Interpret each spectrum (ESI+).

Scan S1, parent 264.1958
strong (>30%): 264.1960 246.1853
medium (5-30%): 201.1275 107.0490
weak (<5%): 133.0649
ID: [M+H]+ of C16H25NO2, probably Desvenlafaxine, CN(C)CC(c1ccc(O)cc1)C1(O)CCCCC1. Likely class: Organooxygen compounds. It comes off at 2.8 min.
Chance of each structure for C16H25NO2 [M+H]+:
  Desvenlafaxine, CN(C)CC(c1ccc(O)cc1)C1(O)CCCCC1, p=0.74
  none of these, p=0.26

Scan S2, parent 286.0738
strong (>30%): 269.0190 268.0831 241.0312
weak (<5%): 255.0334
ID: The ion is C15H13ClN3O+. This scan alone may not settle the call. Some main peaks are unassigned, so the spectrum may be mixed. It comes off at 3.3 min.

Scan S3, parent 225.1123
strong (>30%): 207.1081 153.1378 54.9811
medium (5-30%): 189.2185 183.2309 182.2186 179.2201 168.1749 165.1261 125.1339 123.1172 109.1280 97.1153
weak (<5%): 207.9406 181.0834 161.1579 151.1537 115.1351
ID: Low-mass fragments fit 123.1172 C9H15+. It comes off at 3.8 min.

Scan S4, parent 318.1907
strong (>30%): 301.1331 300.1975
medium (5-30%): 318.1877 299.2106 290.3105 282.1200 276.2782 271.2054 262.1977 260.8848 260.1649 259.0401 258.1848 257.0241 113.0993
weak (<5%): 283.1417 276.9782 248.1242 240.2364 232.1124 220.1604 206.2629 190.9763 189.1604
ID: Tentative composition C15H28NO6+. This scan alone may not settle the call. Some main peaks are unassigned, so the spectrum may be mixed. It comes off at 3.9 min.

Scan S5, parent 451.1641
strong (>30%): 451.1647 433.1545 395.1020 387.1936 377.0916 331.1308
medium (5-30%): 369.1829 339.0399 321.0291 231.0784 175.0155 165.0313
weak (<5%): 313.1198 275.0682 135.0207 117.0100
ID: Tentative formulas, best first: C19H33O8P2+ (100% of fragment height); C24H29NaO5P+ (100% of fragment height). Top candidate: [M+H]+ of C19H32O8P2. Neutral losses: H2O to 433.1545, C4H8 to 395.1020. It comes off at 4.0 min.

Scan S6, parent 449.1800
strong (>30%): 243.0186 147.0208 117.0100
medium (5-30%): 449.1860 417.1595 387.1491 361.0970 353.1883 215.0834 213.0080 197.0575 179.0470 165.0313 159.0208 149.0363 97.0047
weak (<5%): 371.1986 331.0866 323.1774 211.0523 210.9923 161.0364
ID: Tentative formulas, best first: C20H31N2NaO6P+ (86% of fragment height). It comes off at 6.3 min.

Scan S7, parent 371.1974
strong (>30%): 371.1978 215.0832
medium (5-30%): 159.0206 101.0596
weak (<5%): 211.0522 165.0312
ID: Reads as metal adduct ion. It comes off at 6.5 min.

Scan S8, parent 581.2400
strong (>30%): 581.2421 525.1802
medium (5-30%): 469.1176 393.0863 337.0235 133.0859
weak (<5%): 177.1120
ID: Neutral losses: C4H8 to 525.1802. Low-mass fragments fit 133.0859 C6H13O3+. It comes off at 6.7 min.

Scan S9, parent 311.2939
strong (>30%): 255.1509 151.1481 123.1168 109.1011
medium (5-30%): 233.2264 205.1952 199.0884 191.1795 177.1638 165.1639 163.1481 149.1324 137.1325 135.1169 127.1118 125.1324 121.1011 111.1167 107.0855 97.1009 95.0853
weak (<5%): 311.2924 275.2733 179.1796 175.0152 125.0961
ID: Likely formula C20H38O2 ([M+H]+, ion C20H39O2+). It comes off at 7.1 min.

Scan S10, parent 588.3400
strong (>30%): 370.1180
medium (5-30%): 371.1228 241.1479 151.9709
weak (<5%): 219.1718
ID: [M+Na]+ of C33H47N3O5, probably CC(C)(C)c1cc(Cn2c(=O)[nH]c(=O)n(Cc3cc(C(C)(C)C)c(O)c(C(C)(C)C)c3)c2=O)cc(C(C)(C)C)c1O. Likely class: Benzene and substituted derivatives. This scan alone may not settle the call. It comes off at 8.3 min.
Chance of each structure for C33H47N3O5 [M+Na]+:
  CC(C)(C)c1cc(Cn2c(=O)[nH]c(=O)n(Cc3cc(C(C)(C)C)c(O)c(C(C)(C)C)c3)c2=O)cc(C(C)(C)C)c1O, p=0.71
  none of these, p=0.29

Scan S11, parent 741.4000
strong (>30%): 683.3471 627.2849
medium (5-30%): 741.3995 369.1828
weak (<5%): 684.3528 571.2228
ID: Tentative formulas, best first: C33H61N2O16+ (64% of fragment height). It comes off at 8.6 min.

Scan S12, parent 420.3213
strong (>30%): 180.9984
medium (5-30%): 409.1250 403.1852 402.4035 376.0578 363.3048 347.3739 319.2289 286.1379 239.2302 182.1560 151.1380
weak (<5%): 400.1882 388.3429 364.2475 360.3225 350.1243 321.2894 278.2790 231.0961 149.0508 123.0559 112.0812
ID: The ion is C24H42N3O3+. This ion alone may not settle the call. It comes off at 9.4 min.

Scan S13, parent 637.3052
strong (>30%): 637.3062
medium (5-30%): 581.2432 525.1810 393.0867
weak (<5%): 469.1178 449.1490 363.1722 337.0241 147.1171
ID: Neutral losses: C4H8 to 581.2432. Low-mass fragments fit 147.1171 C11H15+. It comes off at 9.8 min.

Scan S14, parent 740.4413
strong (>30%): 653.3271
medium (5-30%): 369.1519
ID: Tentative formulas, best first: C35H66NO15+ (76% of fragment height). It comes off at 9.8 min.

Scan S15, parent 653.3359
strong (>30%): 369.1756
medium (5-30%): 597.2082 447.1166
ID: Tentative formulas, best first: C30H53O15+ (44% of fragment height). It comes off at 9.9 min.

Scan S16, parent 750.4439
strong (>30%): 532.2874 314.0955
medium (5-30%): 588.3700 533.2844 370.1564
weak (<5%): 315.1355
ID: Tentative composition C44H61N3NaO6+. This scan alone may not settle the call. It comes off at 11.3 min.

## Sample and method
Source: Homo sapiens
Instrument: LTQ Velos ETD
Clinical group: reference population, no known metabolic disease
Method: LC-MS/MS lipidomics, positive mode
Material: cerebrospinal fluid
Project: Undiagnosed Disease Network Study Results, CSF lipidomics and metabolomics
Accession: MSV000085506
